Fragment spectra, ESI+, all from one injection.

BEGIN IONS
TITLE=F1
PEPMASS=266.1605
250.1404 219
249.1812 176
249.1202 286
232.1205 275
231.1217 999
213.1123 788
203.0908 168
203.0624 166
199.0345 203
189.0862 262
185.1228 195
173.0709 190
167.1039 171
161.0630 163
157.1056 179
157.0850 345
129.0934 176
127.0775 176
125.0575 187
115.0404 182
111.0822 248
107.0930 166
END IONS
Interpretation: Tentatively the lipid MG 8:1;O2 (C11H20O6, [M+NH4]+). Eluted at 163 s.

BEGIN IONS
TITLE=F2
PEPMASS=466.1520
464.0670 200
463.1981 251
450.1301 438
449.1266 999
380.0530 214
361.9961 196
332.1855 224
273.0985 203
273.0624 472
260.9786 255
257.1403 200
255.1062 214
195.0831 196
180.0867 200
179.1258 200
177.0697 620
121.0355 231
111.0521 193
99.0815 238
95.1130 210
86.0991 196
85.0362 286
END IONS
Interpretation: Neutral losses: NH3 to 449.1266. Low-mass fragments fit 99.0815 C6H11O+. Formula: undetermined. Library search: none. Eluted at 165 s.

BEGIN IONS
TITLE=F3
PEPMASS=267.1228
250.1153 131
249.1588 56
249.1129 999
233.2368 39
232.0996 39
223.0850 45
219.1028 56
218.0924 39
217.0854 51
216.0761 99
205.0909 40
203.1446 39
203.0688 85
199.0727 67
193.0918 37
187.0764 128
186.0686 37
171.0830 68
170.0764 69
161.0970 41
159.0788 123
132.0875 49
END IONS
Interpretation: Likely formula C14H18O5 ([M+H]+, ion C14H19O5+). Estimated probability 0.89. Eluted at 167 s.
Peak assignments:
  161.0970 C11H13O+ (C3H6O4 lost)
  187.0764 C12H11O2+ (C2H8O3 lost)
  203.0688 C12H11O3+ (C2H8O2 lost)
  217.0854 C13H13O3+ (CH6O2 lost)
  219.1028 C13H15O3+ (CH4O2 lost)
  249.1129 C14H17O4+ (H2O lost)

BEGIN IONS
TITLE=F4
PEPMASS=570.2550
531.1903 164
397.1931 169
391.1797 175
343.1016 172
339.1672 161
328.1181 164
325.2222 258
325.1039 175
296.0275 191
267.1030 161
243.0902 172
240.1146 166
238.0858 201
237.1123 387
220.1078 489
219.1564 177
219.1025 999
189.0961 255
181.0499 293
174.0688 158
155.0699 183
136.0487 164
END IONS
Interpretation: The ion is C27H40NO12+. A better scan would help confirm this. Estimated probability 0.91. Eluted at 169 s.
Peak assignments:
  155.0699 C8H11O3+
  181.0499 C9H9O4+
  219.1025 C13H15O3+
  237.1123 C13H17O4+
  238.0858 C15H12NO2+
  267.1030 C17H15O3+
  325.2222 C15H33O7+
  343.1016 C15H19O9+
  391.1797 C14H31O12+ (C13H9N lost)

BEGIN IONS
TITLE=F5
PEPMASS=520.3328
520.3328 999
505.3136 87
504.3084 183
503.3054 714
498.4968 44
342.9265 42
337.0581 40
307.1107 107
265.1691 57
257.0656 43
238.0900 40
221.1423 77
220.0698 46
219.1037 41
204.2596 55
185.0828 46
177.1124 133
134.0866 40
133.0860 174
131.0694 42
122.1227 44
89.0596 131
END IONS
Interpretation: Tentatively undecaethylene glycol, OCCOCCOCCOCCOCCOCCOCCOCCOCCOCCOCCO (C22H46O12, [M+NH4]+). Estimated probability 0.63. Eluted at 170 s.
Peak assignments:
  89.0596 C4H9O2+
  131.0694 C6H11O3+
  133.0860 C6H13O3+
  177.1124 C8H17O4+
  238.0900 C8H16NO7+
  257.0656 C11H13O7+
  503.3054 C22H47O12+ (NH3 lost)
  520.3328 C22H50NO12+ (precursor)
Chance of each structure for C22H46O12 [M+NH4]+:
  undecaethylene glycol, OCCOCCOCCOCCOCCOCCOCCOCCOCCOCCOCCO, p=0.63
  something else, p=0.37

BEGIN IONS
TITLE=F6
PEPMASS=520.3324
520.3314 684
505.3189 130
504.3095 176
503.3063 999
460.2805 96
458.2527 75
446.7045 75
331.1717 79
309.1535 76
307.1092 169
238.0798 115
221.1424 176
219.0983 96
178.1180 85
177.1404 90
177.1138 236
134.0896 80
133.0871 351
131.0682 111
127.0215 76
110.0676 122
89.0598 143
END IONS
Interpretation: Best ion formula, uncertain: C22H50NO12+. A better scan would help confirm this. Estimated probability 0.89. Eluted at 171 s.
Peak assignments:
  89.0598 C4H9O2+
  133.0871 C6H13O3+
  503.3063 C22H47O12+ (NH3 lost)
  520.3314 C22H50NO12+ (precursor)

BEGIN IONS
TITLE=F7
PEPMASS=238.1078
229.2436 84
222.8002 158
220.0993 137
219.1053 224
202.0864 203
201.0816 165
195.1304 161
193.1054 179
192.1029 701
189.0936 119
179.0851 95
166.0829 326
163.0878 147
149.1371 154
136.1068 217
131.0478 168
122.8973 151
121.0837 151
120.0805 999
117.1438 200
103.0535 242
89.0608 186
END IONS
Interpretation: Likely N-lactoyl-phenylalanine, CC(O)C(=O)NC(Cc1ccccc1)C(=O)O or a close isomer (C12H15NO4, [M+H]+). Estimated probability 0.74. Eluted at 173 s.
Peak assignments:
  89.0608 C4H9O2+ (C8H7NO2 lost)
  103.0535 C8H7+ (C4H9NO4 lost)
  120.0805 C8H10N+ (C4H6O4 lost)
  131.0478 C9H7O+ (C3H9NO3 lost)
  192.1029 C11H14NO2+ (CH2O2 lost)
  202.0864 C12H12NO2+ (2 H2O lost)
Chance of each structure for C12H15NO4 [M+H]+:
  N-lactoyl-phenylalanine, CC(O)C(=O)NC(Cc1ccccc1)C(=O)O, p=0.43
  2-[(2-methoxyacetyl)amino]-3-phenylpropanoic acid, COCC(=O)NC(Cc1ccccc1)C(=O)O, p=0.08
  something else, p=0.49

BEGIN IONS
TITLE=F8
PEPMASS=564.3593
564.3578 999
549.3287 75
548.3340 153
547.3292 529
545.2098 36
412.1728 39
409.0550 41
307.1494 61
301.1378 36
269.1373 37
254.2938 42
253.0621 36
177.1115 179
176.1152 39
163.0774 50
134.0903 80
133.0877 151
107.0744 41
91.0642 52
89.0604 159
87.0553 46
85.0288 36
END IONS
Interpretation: Best ion formula, uncertain: C24H54NO13+. Estimated probability 0.75. Eluted at 175 s.
Peak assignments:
  85.0288 C4H5O2+
  89.0604 C4H9O2+
  177.1115 C8H17O4+
  269.1373 C14H21O5+
  547.3292 C24H51O13+ (NH3 lost)
  564.3578 C24H54NO13+ (precursor)

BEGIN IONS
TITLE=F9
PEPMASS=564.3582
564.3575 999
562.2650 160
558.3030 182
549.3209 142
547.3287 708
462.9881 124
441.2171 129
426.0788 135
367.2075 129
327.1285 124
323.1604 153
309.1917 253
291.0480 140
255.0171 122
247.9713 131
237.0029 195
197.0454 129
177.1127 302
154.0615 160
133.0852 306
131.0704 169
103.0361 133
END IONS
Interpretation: Likely dodecaethylene glycol, OCCOCCOCCOCCOCCOCCOCCOCCOCCOCCOCCOCCO (C24H50O13, [M+NH4]+). Eluted at 177 s.

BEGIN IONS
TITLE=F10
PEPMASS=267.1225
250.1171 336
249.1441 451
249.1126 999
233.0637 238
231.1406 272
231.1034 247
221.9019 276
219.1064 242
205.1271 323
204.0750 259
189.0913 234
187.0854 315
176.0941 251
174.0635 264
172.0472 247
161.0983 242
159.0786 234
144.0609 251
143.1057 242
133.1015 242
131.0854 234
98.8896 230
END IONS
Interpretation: The ion is C14H19O5+. Much of the strong signal is not assigned to this ion. Eluted at 179 s.

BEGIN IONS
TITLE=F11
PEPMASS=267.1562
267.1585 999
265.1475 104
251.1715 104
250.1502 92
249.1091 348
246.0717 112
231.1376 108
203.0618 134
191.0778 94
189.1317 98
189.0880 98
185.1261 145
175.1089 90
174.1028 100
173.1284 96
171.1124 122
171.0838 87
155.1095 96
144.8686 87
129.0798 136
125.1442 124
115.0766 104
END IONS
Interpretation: Best ion formula, uncertain: C13H24NaO4+. This ion alone may not settle the call. Eluted at 180 s.

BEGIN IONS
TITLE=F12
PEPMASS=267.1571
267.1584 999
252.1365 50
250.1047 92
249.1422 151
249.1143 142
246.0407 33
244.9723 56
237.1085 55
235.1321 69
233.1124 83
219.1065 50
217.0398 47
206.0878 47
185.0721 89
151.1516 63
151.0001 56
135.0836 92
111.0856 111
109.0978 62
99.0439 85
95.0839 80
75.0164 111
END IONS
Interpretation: Best ion formula, uncertain: C15H23O4+. A better scan would help confirm this. Eluted at 181 s.

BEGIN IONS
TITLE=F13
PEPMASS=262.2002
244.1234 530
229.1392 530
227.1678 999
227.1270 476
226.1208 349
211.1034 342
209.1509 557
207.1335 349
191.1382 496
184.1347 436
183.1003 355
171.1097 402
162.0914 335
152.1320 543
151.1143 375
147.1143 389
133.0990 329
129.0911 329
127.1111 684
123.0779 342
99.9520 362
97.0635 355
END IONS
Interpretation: Best ion formula, uncertain: C13H28NO4+. A better scan would help confirm this. Much of the strong signal is not assigned to this ion. Eluted at 183 s.

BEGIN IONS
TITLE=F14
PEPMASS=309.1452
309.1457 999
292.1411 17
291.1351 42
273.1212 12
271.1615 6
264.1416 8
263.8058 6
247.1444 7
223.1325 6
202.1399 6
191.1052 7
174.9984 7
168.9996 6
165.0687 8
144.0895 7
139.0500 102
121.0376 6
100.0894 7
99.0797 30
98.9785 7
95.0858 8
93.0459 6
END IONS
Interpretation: Best ion formula, uncertain: C15H21N2O5+. A better scan would help confirm this. Estimated probability 0.72. Eluted at 184 s.
Peak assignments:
  93.0459 C5H5N2+
  95.0858 C7H11+
  99.0797 C6H11O+
  139.0500 C6H7N2O2+ (C9H14O3 lost)
  165.0687 C13H9+ (C2H12N2O5 lost)
  191.1052 C12H15O2+ (C3H6N2O3 lost)
  223.1325 C13H19O3+ (C2H2N2O2 lost)
  247.1444 C14H19N2O2+ (CH2O3 lost)
  273.1212 C15H17N2O3+ (2 H2O lost)
  291.1351 C15H19N2O4+ (H2O lost)
  309.1457 C15H21N2O5+ (precursor)
Chance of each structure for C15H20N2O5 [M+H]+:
  2-[3-(3-nitroanilino)-3-oxopropyl]hexanoic acid, CCCCC(CCC(=O)Nc1cccc([N+](=O)[O-])c1)C(=O)O, p=0.29
  something else, p=0.71

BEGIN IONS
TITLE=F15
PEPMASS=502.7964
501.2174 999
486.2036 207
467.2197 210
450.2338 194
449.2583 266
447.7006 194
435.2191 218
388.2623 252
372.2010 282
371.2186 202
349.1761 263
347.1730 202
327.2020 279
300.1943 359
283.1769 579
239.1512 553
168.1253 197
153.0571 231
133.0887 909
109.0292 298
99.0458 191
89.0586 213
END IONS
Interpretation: Low-mass fragments fit 109.0292 C6H5O2+, 89.0586 C4H9O2+. Possible markers: 89.0586 (polyethylene glycol unit). Formula: undetermined. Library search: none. Eluted at 194 s.

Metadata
Organism or sample type: Homo sapiens
Mass spectrometer: maXis
Sample: material: skin swab, Arm; treatment: personal products resumed; clinical group: healthy; method: C18 positive ESI, maXis Q-TOF; time: week 9
Data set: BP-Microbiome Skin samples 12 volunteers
